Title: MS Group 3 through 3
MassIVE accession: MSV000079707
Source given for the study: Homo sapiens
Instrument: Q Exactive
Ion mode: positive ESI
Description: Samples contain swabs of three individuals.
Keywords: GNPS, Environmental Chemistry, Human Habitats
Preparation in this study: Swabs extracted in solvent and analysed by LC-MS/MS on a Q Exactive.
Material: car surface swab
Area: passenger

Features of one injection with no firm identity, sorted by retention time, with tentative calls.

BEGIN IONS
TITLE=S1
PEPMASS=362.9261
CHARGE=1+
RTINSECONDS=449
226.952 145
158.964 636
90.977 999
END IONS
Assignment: Reads as salt cluster ion (C5H5O10Na6+). Estimated probability 0.94.

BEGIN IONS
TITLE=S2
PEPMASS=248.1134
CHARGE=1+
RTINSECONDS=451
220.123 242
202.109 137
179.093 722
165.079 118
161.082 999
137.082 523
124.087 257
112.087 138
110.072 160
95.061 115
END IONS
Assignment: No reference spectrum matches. Candidate ion formulas, none certain: C10H18NO6+, score 0.60; C11H14N5O2+, score 0.20. If right, neutral C10H17NO6, [M+H]+. Mass differences fit CH2O2 to 202.109.

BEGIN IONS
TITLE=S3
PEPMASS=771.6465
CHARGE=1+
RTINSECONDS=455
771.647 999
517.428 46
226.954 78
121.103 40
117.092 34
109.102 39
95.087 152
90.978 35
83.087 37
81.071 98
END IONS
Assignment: Best ion formula, uncertain: C49H87O6+.
